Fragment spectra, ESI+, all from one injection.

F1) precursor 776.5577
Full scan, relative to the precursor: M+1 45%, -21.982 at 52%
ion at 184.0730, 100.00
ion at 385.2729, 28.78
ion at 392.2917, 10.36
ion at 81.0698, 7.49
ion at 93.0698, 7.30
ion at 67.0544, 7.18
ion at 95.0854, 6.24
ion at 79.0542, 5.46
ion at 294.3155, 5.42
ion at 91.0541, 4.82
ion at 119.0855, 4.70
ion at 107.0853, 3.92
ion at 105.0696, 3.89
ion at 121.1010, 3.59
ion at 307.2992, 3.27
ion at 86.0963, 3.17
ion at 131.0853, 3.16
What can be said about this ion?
Best ion formula, uncertain: C45H79NO7P+. Likely class: Glycerophospholipids. RT = 20.0 min Collision energy 27.5.
Annotated peaks: 392.2917: C20H43NO4P+; 385.2729: C25H37O3+; 294.3155: C20H40N+; 119.0855: C9H11+; 95.0854: C7H11+; 93.0698: C7H9+; 91.0541: C7H7+; 81.0698: C6H9+; 79.0542: C6H7+; 67.0544: C5H7+

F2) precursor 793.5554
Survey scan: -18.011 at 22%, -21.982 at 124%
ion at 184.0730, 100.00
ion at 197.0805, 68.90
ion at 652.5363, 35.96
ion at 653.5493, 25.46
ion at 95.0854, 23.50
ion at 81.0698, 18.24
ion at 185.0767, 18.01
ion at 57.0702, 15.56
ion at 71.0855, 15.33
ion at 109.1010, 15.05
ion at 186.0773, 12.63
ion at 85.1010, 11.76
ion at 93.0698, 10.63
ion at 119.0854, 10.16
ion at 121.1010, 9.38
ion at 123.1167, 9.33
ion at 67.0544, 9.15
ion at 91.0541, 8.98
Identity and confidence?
Best ion formula, uncertain: C45H79NO8P+. Likely class: Glycerophospholipids. The selected precursor is its M+1 isotope peak. RT = 20.0 min Collision energy 27.5.

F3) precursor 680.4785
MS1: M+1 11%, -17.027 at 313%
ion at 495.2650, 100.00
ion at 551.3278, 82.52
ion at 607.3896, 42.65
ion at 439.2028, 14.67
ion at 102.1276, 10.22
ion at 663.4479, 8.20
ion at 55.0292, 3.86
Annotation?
[M+NH4]+ of C42H63O4P; best candidate, uncertain: Tris(2,4-di-tert-butylphenyl)phosphate, CC(C)(C)c1ccc(OP(=O)(Oc2ccc(C(C)(C)C)cc2C(C)(C)C)Oc2ccc(C(C)(C)C)cc2C(C)(C)C)c(C(C)(C)C)c1. Likely class: Organic phosphoric acids and derivatives. RT = 20.0 min Collision energy 27.5.
Ranked candidates for C42H63O4P [M+NH4]+: 0.68 Tris(2,4-di-tert-butylphenyl)phosphate, CC(C)(C)c1ccc(OP(=O)(Oc2ccc(C(C)(C)C)cc2C(C)(C)C)Oc2ccc(C(C)(C)C)cc2C(C)(C)C)c(C(C)(C)C)c1; 0.04 tris(3,5-ditert-butylphenyl) phosphate, CC(C)(C)c1cc(OP(=O)(Oc2cc(C(C)(C)C)cc(C(C)(C)C)c2)Oc2cc(C(C)(C)C)cc(C(C)(C)C)c2)cc(C(C)(C)C)c1; 0.28 none of these
Annotated peaks: 607.3896: C38H56O4P+; 551.3278: C34H48O4P+; 495.2650: C30H40O4P+; 439.2028: C26H32O4P+

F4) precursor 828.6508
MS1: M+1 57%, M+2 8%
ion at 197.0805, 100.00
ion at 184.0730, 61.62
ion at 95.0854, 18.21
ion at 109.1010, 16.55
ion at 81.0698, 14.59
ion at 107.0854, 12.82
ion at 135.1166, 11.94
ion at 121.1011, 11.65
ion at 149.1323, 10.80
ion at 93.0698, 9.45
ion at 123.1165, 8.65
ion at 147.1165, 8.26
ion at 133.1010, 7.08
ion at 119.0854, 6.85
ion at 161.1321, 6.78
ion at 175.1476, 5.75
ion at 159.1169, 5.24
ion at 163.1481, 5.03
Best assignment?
Low-mass fragments fit 163.1481 C12H19+, 161.1321 C12H17+, 159.1169 C12H15+, 149.1323 C11H17+, 147.1165 C11H15+, 135.1166 C10H15+, 133.1010 C10H13+, 123.1165 C9H15+, 121.1011 C9H13+, 119.0854 C9H11+, 109.1010 C8H13+, 107.0854 C8H11+, 95.0854 C7H11+, 93.0698 C7H9+, 81.0698 C6H9+. RT = 20.1 min Collision energy 27.5.

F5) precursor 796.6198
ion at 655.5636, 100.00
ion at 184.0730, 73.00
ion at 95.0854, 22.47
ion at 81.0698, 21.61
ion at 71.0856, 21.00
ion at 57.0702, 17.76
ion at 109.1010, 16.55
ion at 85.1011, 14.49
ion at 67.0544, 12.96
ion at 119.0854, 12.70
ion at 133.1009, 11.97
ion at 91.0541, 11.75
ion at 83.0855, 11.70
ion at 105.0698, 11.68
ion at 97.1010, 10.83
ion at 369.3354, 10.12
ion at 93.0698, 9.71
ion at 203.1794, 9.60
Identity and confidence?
Best ion formula, uncertain: C46H87NO7P+. The spectrum may be mixed. RT = 20.1 min Collision energy 27.5.
Annotated peaks: 655.5636: C43H75O4+; 369.3354: C23H45O3+; 203.1794: C15H23+; 133.1009: C10H13+; 119.0854: C9H11+; 109.1010: C8H13+; 105.0698: C8H9+; 97.1010: C7H13+; 95.0854: C7H11+; 93.0698: C7H9+; 91.0541: C7H7+; 85.1011: C6H13+; 83.0855: C6H11+; 81.0698: C6H9+; 71.0856: C5H11+; 67.0544: C5H7+; 57.0702: C4H9+

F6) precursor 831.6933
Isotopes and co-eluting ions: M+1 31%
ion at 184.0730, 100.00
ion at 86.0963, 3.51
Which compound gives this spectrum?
Ion C47H96N2O7P+, likely [M+H]+ of C47H95N2O7P; structure open. RT = 20.1 min Collision energy 27.5.

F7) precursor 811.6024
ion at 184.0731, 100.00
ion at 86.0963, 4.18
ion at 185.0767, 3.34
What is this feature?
Likely the lipid PC 38:4 (C46H84NO8P, [M+H]+). The selected precursor is its M+1 isotope peak. The spectrum may be mixed. RT = 20.1 min Collision energy 27.5.

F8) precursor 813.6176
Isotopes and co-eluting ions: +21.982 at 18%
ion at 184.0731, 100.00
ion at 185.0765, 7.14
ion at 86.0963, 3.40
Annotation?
[M+H]+ of PC 38:3, C46H86NO8P. The selected precursor is its M+1 isotope peak. RT = 20.1 min Collision energy 27.5.

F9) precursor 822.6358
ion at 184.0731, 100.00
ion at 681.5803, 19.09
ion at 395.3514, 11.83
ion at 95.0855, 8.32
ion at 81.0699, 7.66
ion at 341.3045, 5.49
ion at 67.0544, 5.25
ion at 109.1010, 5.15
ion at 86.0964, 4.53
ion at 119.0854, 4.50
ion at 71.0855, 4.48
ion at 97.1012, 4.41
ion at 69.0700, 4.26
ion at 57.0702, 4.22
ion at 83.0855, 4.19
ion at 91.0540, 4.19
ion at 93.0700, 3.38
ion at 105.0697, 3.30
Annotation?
Likely the lipid PC O-40:5 (C48H88NO7P, [M+H]+). The spectrum may be mixed. RT = 20.1 min Collision energy 27.5.
Annotated peaks: 395.3514: C25H47O3+; 341.3045: C21H41O3+; 119.0854: C9H11+; 109.1010: C8H13+; 97.1012: C7H13+; 95.0855: C7H11+; 91.0540: C7H7+; 86.0964: C5H12N+; 83.0855: C6H11+; 81.0699: C6H9+; 71.0855: C5H11+; 69.0700: C5H9+; 67.0544: C5H7+; 57.0702: C4H9+

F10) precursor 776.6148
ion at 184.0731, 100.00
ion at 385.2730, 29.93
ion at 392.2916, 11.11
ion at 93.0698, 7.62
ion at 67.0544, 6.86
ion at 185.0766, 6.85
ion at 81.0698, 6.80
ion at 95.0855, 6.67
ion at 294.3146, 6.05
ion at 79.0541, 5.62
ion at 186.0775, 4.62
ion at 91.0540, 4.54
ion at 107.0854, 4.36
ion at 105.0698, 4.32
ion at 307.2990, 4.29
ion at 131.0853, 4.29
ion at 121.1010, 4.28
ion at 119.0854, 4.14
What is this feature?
Best ion formula, uncertain: C43H87NO8P+. The spectrum may be mixed. RT = 20.1 min Collision energy 27.5.
Annotated peaks: 392.2916: C20H43NO4P+; 385.2730: C25H37O3+; 307.2990: C21H39O+; 294.3146: C20H40N+; 131.0853: C10H11+; 121.1010: C9H13+; 119.0854: C9H11+; 107.0854: C8H11+; 105.0698: C8H9+; 95.0855: C7H11+; 93.0698: C7H9+; 91.0540: C7H7+; 81.0698: C6H9+; 79.0541: C6H7+; 67.0544: C5H7+

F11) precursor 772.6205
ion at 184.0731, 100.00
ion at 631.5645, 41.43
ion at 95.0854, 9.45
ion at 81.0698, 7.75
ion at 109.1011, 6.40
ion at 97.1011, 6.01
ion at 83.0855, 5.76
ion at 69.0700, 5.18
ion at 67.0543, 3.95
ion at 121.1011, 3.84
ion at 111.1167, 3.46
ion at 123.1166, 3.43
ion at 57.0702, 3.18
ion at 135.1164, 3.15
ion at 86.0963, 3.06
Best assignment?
Likely the lipid PC O-36:2 (C44H86NO7P, [M+H]+). A better scan would help confirm this. The spectrum may be mixed. RT = 20.1 min Collision energy 27.5.
Annotated peaks: 631.5645: C41H75O4+; 109.1011: C8H13+; 97.1011: C7H13+; 95.0854: C7H11+; 83.0855: C6H11+; 81.0698: C6H9+; 69.0700: C5H9+

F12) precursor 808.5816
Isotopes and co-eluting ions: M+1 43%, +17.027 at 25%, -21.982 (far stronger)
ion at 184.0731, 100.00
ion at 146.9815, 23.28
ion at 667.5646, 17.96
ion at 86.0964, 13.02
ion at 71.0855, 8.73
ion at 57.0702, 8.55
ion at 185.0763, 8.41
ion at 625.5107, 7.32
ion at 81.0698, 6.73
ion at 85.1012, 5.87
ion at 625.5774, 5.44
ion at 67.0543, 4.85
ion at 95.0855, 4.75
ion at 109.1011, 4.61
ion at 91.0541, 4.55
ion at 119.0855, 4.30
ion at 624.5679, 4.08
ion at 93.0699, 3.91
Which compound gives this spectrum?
Best ion formula, uncertain: C44H84NNaO8P+. RT = 20.2 min Collision energy 27.5.
Annotated peaks: 625.5774: C39H77O5+; 624.5679: C40H75NNaO2+; 146.9815: C2H5NaO4P+; 119.0855: C9H11+; 109.1011: C8H13+; 95.0855: C7H11+; 91.0541: C7H7+; 86.0964: C5H12N+; 85.1012: C6H13+; 81.0698: C6H9+; 71.0855: C5H11+; 67.0543: C5H7+; 57.0702: C4H9+

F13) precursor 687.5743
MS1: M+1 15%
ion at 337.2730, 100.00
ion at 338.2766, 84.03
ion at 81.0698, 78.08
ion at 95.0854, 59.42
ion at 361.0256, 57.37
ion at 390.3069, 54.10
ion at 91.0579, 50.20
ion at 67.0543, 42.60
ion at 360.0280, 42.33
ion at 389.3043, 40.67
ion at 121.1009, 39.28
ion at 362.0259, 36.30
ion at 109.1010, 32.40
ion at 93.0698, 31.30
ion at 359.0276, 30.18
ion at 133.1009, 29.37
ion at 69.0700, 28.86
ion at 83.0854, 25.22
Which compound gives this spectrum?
Best ion formula, uncertain: C43H76NO5+. The selected precursor is its M+1 isotope peak. RT = 20.2 min Collision energy 27.5.

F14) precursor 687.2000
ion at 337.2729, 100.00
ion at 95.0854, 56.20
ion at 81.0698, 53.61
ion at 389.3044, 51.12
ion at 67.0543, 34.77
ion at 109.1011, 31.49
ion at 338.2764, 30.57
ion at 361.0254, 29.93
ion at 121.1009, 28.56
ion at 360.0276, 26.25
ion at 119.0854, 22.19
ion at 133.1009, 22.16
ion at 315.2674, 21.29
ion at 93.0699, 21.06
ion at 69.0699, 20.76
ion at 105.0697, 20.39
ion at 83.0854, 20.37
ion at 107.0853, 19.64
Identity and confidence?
Low-mass fragments fit 133.1009 C10H13+, 121.1009 C9H13+, 119.0854 C9H11+, 109.1011 C8H13+, 107.0853 C8H11+, 105.0697 C8H9+, 95.0854 C7H11+, 93.0699 C7H9+, 83.0854 C6H11+, 81.0698 C6H9+, 69.0699 C5H9+, 67.0543 C5H7+. The spectrum may be mixed. RT = 20.2 min Collision energy 27.5.

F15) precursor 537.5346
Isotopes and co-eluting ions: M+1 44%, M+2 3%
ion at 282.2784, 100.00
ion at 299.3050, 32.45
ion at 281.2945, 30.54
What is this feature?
[M+H]+ of C34H68N2O2; probably N-[2-(hexadecanoylamino)ethyl]hexadecanamide, CCCCCCCCCCCCCCCC(=O)NCCNC(=O)CCCCCCCCCCCCCCC or a near isomer. Likely class: Fatty Acyls. RT = 20.2 min Collision energy 27.5.
Ranked candidates for C34H68N2O2 [M+H]+: 0.73 N-[2-(hexadecanoylamino)ethyl]hexadecanamide, CCCCCCCCCCCCCCCC(=O)NCCNC(=O)CCCCCCCCCCCCCCC; 0.04 2-hexyl-N-[2-(2-hexyldecanoylamino)ethyl]decanamide, CCCCCCCCC(CCCCCC)C(=O)NCCNC(=O)C(CCCCCC)CCCCCCCC; 0.23 none of these
Annotated peaks: 299.3050: C18H39N2O+; 282.2784: C18H36NO+; 281.2945: C18H37N2+

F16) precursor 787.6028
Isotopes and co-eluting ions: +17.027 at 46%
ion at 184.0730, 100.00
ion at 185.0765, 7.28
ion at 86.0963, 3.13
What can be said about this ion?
Ion formula C44H85NO8P+; adduct and structure open. Likely class: Glycerophospholipids. The selected precursor is its M+1 isotope peak. RT = 20.2 min Collision energy 27.5.

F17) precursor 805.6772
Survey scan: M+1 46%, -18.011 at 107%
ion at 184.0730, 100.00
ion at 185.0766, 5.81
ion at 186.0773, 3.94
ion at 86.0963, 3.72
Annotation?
Best ion formula, uncertain: C45H94N2O7P+. RT = 20.2 min Collision energy 27.5.

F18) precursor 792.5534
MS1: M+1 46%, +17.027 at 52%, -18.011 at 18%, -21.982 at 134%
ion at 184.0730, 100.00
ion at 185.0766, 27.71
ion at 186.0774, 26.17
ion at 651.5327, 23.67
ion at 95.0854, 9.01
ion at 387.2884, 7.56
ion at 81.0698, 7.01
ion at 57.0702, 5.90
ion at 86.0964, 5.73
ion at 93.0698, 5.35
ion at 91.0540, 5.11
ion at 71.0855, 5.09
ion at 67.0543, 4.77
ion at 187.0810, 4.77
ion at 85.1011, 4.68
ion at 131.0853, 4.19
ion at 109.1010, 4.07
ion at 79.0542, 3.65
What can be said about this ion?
Best ion formula, uncertain: C45H79NO8P+. Likely class: Glycerophospholipids. RT = 20.2 min Collision energy 27.5.
Annotated peaks: 651.5327: C43H71O4+; 387.2884: C25H39O3+; 131.0853: C10H11+; 109.1010: C8H13+; 95.0854: C7H11+; 93.0698: C7H9+; 91.0540: C7H7+; 86.0964: C5H12N+; 85.1011: C6H13+; 81.0698: C6H9+; 71.0855: C5H11+; 67.0543: C5H7+; 57.0702: C4H9+

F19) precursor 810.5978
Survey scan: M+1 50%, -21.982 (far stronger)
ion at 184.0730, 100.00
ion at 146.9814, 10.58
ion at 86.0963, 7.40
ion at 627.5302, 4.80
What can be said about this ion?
Best ion formula, uncertain: C44H86NNaO8P+. This ion alone may not settle the call. RT = 20.3 min Collision energy 27.5.
Annotated peaks: 627.5302: C39H72NaO4+; 146.9814: C2H5NaO4P+; 86.0963: C5H12N+

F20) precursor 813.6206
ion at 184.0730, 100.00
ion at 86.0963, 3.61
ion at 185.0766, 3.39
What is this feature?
[M+H]+ of PC 38:3, C46H86NO8P. The selected precursor is its M+1 isotope peak. The spectrum may be mixed. RT = 20.3 min Collision energy 27.5.

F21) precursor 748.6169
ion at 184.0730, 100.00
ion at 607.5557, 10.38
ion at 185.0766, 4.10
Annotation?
Ion C42H87NO7P+, likely [M+H]+ of C42H86NO7P; structure open. Likely class: Glycerophospholipids. The spectrum may be mixed. RT = 20.3 min Collision energy 27.5.

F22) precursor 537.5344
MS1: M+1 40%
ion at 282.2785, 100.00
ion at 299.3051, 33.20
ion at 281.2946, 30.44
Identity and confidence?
[M+H]+ of C34H68N2O2; probably N-[2-(hexadecanoylamino)ethyl]hexadecanamide, CCCCCCCCCCCCCCCC(=O)NCCNC(=O)CCCCCCCCCCCCCCC or a near isomer. RT = 20.4 min Collision energy 27.5.
Ranked candidates for C34H68N2O2 [M+H]+: 0.73 N-[2-(hexadecanoylamino)ethyl]hexadecanamide, CCCCCCCCCCCCCCCC(=O)NCCNC(=O)CCCCCCCCCCCCCCC; 0.04 2-hexyl-N-[2-(2-hexyldecanoylamino)ethyl]decanamide, CCCCCCCCC(CCCCCC)C(=O)NCCNC(=O)C(CCCCCC)CCCCCCCC; 0.23 none of these
Annotated peaks: 299.3051: C18H39N2O+; 282.2785: C18H36NO+; 281.2946: C18H37N2+

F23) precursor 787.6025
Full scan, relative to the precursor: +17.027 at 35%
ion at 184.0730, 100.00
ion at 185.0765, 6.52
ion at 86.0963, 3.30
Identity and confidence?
Ion formula C44H85NO8P+; adduct and structure open. Likely class: Glycerophospholipids. The selected precursor is its M+1 isotope peak. RT = 20.4 min Collision energy 27.5.

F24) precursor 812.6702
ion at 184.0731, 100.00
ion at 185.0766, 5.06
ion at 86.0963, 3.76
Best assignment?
[M+H]+ of SM 42:3;O2, C47H91N2O6P. The selected precursor is its M+1 isotope peak. The spectrum may be mixed. RT = 20.4 min Collision energy 27.5.

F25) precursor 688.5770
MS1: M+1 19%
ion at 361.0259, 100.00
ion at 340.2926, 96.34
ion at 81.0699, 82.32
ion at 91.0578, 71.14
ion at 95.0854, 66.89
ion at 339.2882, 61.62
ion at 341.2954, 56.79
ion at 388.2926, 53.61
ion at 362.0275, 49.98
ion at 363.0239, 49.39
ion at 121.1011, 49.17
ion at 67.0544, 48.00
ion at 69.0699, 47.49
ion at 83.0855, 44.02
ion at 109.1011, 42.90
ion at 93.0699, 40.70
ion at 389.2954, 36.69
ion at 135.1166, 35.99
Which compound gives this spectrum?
Best ion formula, uncertain: C43H76NO5+. The selected precursor is its M+2 isotope peak. RT = 20.4 min Collision energy 27.5.

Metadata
Mass spectrometer: Thermo Q Exactive Orbitrap
Run type: pooled QC
Method: positive mode
This injection: chromatography: Reversed phase; Imtakt Cadenza CD-C18 (150 x 2.1mm, 3um); sample source: Heart; material: Heart; treatment: High Fat Diet
Title: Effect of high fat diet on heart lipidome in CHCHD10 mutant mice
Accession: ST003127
